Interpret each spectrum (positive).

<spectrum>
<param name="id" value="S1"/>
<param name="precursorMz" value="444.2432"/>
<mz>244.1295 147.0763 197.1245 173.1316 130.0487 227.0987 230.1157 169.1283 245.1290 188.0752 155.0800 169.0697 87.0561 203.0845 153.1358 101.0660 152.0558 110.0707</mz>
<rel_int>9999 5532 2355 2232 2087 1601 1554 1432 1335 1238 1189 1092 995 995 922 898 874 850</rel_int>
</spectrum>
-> C19H34N5O7+; most likely C19H33N5O7 as [M+H]+. No structure assigned. A better scan would help confirm this. Estimated probability 0.83. It comes off at 1.5 min.
Peak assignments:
- 110.0707: C5H8N3+
- 130.0487: C5H8NO3+
- 147.0763: C5H11N2O3+
- 152.0558: C5H6N5O+
- 155.0800: C7H11N2O2+
- 169.0697: C5H13O6+
- 173.1316: C13H17+
- 197.1245: C5H17N4O4+
- 203.0845: C16H11+
- 227.0987: C5H15N4O6+
- 230.1157: C14H16NO2+

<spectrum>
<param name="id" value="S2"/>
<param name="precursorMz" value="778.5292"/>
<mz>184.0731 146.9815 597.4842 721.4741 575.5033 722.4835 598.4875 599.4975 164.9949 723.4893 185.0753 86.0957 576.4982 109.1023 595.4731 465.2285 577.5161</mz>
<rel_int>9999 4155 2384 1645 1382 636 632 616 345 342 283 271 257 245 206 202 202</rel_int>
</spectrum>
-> Ion formula probably C42H78NNaO8P+. Class: Glycerophospholipids. Estimated probability 0.59. It comes off at 5.2 min.
Peak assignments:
- 146.9815: C2H5NaO4P+
- 721.4741: C39H71NaO8P+ loss of C3H7N

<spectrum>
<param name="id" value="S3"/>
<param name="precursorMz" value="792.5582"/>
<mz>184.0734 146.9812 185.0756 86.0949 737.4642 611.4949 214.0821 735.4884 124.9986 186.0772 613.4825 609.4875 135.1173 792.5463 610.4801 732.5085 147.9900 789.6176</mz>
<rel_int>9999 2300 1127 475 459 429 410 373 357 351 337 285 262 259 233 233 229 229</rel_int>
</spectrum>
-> C45H79NO8P+; most likely C45H78NO8P as [M+H]+. No structure assigned. A better scan would help confirm this. Estimated probability 0.77. It comes off at 6.2 min.
Peak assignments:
- 184.0734: C5H15NO4P+
- 214.0821: C6H17NO5P+
- 792.5463: C45H79NO8P+ (precursor)

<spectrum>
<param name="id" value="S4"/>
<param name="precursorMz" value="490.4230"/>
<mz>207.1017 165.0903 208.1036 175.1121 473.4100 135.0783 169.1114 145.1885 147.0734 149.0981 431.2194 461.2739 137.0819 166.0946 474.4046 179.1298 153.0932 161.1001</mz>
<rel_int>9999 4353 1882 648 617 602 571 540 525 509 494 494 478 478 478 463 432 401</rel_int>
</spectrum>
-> Likely alpha-TOCHOPHERYL ACETATE, CC(=O)Oc1c(C)c(C)c2c(c1C)CCC(C)(CCCC(C)CCCC(C)CCCC(C)C)O2 or a close isomer (C31H52O3, [M+NH4]+). Class: Prenol lipids. A better scan would help confirm this. Estimated probability 0.87. It comes off at 7.2 min.
Peak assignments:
- 165.0903: C10H13O2+
- 175.1121: C12H15O+
- 207.1017: C12H15O3+
Candidates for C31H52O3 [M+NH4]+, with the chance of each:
- 0.23 alpha-TOCHOPHERYL ACETATE, CC(=O)Oc1c(C)c(C)c2c(c1C)CCC(C)(CCCC(C)CCCC(C)CCCC(C)C)O2
- 0.09 CC(=O)Oc1c(C)c(C)c2c(c1C)CCC(C)(CCCCC(C)CCCC(C)CCC(C)C)O2
- 0.09 CCCCCCCCCCCCCCCCC1(C)CCc2c(C)c(OC(C)=O)c(C)c(C)c2O1
- 0.06 CCC(CCCC(C)CCCC(C)C)CCC1(C)CCc2c(C)c(OC(C)=O)c(C)c(C)c2O1
- 0.05 CCC(C)CCCC(C)CCCC(C)CCC1(C)CCc2c(C)c(OC(C)=O)c(C)c(C)c2O1
- 0.48 other

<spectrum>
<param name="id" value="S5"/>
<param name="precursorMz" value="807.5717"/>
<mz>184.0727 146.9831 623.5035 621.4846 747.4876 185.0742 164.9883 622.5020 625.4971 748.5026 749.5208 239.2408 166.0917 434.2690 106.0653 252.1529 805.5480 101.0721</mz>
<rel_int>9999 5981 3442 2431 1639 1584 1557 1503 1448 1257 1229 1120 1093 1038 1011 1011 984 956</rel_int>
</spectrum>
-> Likely the lipid PC 38:6 (C46H80NO8P, [M+H]+). The selected precursor is its M+1 isotope peak. Estimated probability 0.73. It comes off at 7.9 min.

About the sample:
Source: Mus musculus
Instrument: impact
Study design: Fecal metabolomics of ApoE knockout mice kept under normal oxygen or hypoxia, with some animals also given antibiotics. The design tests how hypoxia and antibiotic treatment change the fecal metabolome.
Material: feces
Genotype: ApoE knockout
Data set: ApoE-Knockout Mice Hypoxia Antibiotics
MassIVE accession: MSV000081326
